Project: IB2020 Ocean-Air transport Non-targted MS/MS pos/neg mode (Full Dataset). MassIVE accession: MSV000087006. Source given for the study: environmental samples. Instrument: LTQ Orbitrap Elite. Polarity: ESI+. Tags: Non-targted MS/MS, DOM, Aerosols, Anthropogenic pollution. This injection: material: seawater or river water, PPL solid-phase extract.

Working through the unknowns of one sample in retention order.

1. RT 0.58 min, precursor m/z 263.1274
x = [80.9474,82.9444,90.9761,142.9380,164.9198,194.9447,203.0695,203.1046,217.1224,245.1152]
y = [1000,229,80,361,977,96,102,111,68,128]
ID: Precursor loses H2O to 245.1152, C2H4O2 to 203.1046. No confident formula. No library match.

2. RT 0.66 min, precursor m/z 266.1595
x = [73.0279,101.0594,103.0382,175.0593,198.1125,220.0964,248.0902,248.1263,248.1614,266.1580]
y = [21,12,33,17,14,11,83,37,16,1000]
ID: Ion formula probably C11H24NO6+. This ion alone may not settle the call.

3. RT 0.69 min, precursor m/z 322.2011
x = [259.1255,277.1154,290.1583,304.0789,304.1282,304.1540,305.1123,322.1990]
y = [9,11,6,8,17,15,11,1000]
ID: Ion formula probably C18H28NO4+. This spectrum alone may not be enough to confirm it.

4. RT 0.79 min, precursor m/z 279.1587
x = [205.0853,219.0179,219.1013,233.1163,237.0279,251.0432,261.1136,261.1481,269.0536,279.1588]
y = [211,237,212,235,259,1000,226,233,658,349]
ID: Precursor loses H2O to 261.1481, C2H6O to 233.1163. Ion formula probably C16H23O4+.

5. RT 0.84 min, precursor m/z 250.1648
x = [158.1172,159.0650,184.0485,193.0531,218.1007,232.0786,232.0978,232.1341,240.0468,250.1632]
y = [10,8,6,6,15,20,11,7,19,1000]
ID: Ion formula probably C11H24NO5+. This ion alone may not settle the call.

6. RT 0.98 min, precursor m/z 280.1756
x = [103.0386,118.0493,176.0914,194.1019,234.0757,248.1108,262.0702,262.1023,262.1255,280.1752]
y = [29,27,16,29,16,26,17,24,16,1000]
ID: Fragments with one fitting formula: 118.0493 C4H8NO3+, 103.0386 C4H7O3+. Formula candidates: C12H26NO6+, score 0.16. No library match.

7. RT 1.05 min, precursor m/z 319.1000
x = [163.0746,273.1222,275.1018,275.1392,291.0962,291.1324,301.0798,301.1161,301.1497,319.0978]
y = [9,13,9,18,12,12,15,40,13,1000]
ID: No confident formula. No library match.

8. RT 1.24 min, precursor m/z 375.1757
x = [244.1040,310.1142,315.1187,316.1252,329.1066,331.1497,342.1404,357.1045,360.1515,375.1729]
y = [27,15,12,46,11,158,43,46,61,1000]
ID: Ion C16H27N2O8+, likely [M+H]+ of C16H26N2O8; structure open. This scan alone may not settle the call. Confidence 0.76.

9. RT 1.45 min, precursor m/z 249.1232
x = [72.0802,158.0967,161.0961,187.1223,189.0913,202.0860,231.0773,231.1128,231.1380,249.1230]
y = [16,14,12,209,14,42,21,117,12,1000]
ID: Precursor loses H2O to 231.1128. Ion C13H17N2O3+, likely [M+H]+ of C13H16N2O3; structure open. Confidence 0.71.

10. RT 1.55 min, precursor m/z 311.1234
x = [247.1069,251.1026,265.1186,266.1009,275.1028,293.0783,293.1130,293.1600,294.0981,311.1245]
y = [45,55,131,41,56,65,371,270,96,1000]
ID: Precursor loses CH3NO to 266.1009, CH2O2 + H2O to 247.1069. No confident formula. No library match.

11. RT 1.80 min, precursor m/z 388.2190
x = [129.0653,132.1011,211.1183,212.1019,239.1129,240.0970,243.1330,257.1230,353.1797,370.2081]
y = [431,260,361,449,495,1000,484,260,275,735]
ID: Precursor loses H2O to 370.2081, H2O + NH3 to 353.1797. [M+H]+ of C16H29N5O6; a weak lead is Gln-Gln-Ile, CCC(C)C(NC(=O)C(CCC(N)=O)NC(=O)C(N)CCC(N)=O)C(=O)O or something close to it. Confidence 0.50.
Structure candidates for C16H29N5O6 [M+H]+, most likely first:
- Gln-Gln-Leu, CC(C)CC(NC(=O)C(CCC(N)=O)NC(=O)C(N)CCC(N)=O)C(=O)O, p=0.28
- Gln-Gln-Ile, CCC(C)C(NC(=O)C(CCC(N)=O)NC(=O)C(N)CCC(N)=O)C(=O)O, p=0.15
- none of these, p=0.57

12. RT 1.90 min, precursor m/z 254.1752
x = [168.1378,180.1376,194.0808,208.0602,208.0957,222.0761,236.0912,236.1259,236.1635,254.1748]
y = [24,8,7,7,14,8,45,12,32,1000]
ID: Precursor loses H2O to 236.1635. Ion formula probably C14H24NO3+. This spectrum alone may not be enough to confirm it.

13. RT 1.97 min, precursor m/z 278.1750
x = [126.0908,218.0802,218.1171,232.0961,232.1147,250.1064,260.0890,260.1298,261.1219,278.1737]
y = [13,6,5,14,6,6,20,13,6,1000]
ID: Ion formula probably C16H24NO3+. This spectrum alone may not be enough to confirm it.

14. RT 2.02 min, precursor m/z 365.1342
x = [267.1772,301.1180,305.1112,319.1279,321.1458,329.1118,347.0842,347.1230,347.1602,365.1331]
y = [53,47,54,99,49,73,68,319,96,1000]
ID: Precursor loses H2O to 347.1230, 2 H2O to 329.1118, CH2O2 to 319.1279, C2H4O2 to 305.1112. Ion C17H21N2O7+, likely [M+H]+ of C17H20N2O7; structure open. This scan alone may not settle the call. Confidence 0.78.

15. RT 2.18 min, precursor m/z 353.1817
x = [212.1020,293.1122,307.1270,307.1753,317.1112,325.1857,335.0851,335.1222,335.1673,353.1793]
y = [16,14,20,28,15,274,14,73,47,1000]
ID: Precursor loses CO to 325.1857, CH2O2 to 307.1753. Composition C16H25N4O5+; not identified further. This scan alone may not settle the call. Confidence 0.98.

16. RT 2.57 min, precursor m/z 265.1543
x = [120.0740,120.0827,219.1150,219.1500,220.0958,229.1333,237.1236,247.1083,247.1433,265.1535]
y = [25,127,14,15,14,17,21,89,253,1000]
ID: Precursor loses H2O to 247.1433. Composition C14H21N2O3+; not identified further. This scan alone may not settle the call. Confidence 0.97.

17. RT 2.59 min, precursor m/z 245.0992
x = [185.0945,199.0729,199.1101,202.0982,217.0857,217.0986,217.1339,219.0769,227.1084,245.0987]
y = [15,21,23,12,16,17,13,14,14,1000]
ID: Composition C9H18NaO6+; not identified further. This ion alone may not settle the call.

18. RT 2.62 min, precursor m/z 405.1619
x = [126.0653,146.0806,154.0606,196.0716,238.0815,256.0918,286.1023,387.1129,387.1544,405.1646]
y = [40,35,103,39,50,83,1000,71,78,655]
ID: Fragments with one fitting formula: 154.0606 C6H8N3O2+. Formula candidates: C15H25N4O9+, score 0.09. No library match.

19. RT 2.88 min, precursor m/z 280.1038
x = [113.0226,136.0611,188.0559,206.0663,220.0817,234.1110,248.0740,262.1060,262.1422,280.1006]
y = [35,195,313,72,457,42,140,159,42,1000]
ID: Precursor loses C2H4O2 to 220.0817. Fragments with one fitting formula: 136.0611 C5H6N5+, 113.0226 C5H5O3+. Formula candidates: C11H14N5O4+, score 0.47. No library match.

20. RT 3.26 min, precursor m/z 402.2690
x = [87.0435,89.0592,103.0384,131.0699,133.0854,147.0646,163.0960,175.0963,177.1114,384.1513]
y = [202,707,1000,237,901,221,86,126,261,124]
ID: [M+NH4]+ of C17H36O9; best candidate, uncertain: COCCOCCOCCOCCOCCOCCOCCOCCO. Confidence 0.56.
Structure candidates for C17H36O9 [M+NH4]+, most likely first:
- COCCOCCOCCOCCOCCOCCOCCOCCO, p=0.56
- none of these, p=0.44

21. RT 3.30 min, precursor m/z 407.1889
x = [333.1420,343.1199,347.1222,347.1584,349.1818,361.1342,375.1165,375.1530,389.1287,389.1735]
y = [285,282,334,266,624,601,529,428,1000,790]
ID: Reads as metal adduct ion. Confidence 0.64.

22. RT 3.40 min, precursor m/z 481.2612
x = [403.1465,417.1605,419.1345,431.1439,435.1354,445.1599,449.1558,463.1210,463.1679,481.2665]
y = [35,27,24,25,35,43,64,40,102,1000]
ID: No confident formula. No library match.

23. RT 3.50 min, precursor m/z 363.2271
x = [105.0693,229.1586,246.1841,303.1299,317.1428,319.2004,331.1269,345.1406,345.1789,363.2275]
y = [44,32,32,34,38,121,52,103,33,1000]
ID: Ion formula probably C20H31N2O4+.

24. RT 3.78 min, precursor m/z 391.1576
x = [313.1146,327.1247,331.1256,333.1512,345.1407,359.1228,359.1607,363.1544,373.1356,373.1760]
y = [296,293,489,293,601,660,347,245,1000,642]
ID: Composition C15H28NaO10+; not identified further. This scan alone may not settle the call.

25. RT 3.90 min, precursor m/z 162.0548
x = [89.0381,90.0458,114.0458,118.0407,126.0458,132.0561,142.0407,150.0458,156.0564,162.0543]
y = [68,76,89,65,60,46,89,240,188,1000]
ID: Composition C9H8NO2+; not identified further.

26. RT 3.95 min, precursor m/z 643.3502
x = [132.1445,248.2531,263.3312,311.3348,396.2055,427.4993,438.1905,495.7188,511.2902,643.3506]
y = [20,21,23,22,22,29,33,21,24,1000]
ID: Composition C27H56NaO15+; not identified further. This ion alone may not settle the call.

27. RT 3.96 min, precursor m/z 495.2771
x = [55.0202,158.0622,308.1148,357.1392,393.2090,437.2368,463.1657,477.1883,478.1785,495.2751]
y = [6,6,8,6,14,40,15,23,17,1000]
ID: Composition C21H44NaO11+; not identified further. This ion alone may not settle the call.

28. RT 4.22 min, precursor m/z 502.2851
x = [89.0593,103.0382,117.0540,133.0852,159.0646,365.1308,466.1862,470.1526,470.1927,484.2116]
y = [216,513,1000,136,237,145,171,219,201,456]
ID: Ion formula probably C21H44NO12+. Confidence 0.60.

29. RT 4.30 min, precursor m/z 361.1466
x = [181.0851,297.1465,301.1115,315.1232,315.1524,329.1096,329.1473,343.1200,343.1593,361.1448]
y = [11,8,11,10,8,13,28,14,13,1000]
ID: Composition C14H26NaO9+; not identified further. This ion alone may not settle the call.

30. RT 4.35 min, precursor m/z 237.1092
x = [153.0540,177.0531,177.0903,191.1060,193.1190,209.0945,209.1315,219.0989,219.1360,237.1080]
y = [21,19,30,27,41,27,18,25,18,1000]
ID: Precursor loses H2O to 219.0989, CO2 to 193.1190. Ion formula probably C11H18NaO4+.
